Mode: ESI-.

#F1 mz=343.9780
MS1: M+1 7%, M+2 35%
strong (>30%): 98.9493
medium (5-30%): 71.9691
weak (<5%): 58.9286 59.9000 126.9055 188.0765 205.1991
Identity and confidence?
Likely inorganic or metal-containing ion. It comes off at 52.3 min. CE 37.

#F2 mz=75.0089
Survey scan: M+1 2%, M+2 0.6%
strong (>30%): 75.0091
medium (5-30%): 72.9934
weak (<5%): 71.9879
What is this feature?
Composition C2H3O3-; not identified further. Possibly formed in the source. It comes off at 52.1 min. CE 37.

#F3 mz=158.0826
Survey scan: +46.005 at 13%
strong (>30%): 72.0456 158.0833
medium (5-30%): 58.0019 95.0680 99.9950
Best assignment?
C7H12NO3-; most likely C7H13NO3 as [M-H]-. No structure assigned. It comes off at 52.2 min. CE 37.
Annotated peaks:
  72.0456 = C3H6NO- loss of C4H6O2
  158.0833 = precursor

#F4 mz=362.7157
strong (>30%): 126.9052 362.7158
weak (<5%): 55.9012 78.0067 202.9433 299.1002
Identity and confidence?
Likely inorganic or metal-containing ion. It comes off at 52.3 min. CE 37.

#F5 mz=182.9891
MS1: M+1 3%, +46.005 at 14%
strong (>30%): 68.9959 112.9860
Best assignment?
Composition C3HF6O2-; not identified further. Likely class: Organooxygen compounds. It comes off at 52.1 min. CE 37.
Annotated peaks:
  68.9959 = CF3- loss of C2HF3O2
  112.9860 = C2F3O2- loss of CHF3

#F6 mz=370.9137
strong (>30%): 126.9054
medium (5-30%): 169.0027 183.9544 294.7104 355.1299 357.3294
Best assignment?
Likely inorganic or metal-containing ion. It comes off at 52.2 min. CE 37.

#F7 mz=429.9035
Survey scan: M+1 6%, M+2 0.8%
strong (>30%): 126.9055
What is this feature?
Likely inorganic or metal-containing ion. It comes off at 52.1 min. CE 37.

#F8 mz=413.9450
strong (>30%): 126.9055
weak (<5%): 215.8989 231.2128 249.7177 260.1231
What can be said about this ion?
Likely inorganic or metal-containing ion. It comes off at 52.0 min. CE 37.

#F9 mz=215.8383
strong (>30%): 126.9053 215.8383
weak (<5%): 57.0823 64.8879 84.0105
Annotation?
Likely inorganic or metal-containing ion. It comes off at 52.1 min. CE 37.

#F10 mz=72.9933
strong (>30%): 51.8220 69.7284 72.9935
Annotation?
Composition C2HO3-; not identified further. Possibly formed in the source. It comes off at 52.1 min. CE 37.

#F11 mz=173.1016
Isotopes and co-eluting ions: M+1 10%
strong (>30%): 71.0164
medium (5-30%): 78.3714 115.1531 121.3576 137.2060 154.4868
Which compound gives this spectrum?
Best ion formula, uncertain: C8H14NO3-. What was isolated is the M+1 isotope of that ion. It comes off at 52.2 min. CE 37.

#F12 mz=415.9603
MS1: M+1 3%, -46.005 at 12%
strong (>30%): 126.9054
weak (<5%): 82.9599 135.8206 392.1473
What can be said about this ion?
Likely inorganic or metal-containing ion. It comes off at 52.1 min. CE 37.

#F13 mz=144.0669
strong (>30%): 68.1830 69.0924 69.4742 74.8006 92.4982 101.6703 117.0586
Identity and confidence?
Composition C6H10NO3-; not identified further. This scan alone may not settle the call. Much of the strong signal is not assigned to this ion. It comes off at 52.0 min. CE 37.

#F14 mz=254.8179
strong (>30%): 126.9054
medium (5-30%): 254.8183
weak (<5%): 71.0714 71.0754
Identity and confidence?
Likely inorganic or metal-containing ion. It comes off at 52.0 min. CE 37.

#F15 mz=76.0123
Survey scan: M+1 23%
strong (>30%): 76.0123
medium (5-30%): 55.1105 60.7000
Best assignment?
Composition C2H3O3-; not identified further. What was isolated is the M+1 isotope of that ion. It comes off at 52.1 min. CE 37.

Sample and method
Source: Mus musculus
Mass spectrometer: Thermo Q Exactive Plus Orbitrap
This injection: genotype: wild type; treatment: 5 mM glutamine resupply after glutamine-free medium; time: 60 min after glutamine; material: primary hepatocytes; chromatography: Other; HILICpak VT50 2D column (150 mm x 2.0 mm, 5 µm particle size, Shodex, Japan)
Data set: GLS2KO vs WT mouse hepatocytes
Repository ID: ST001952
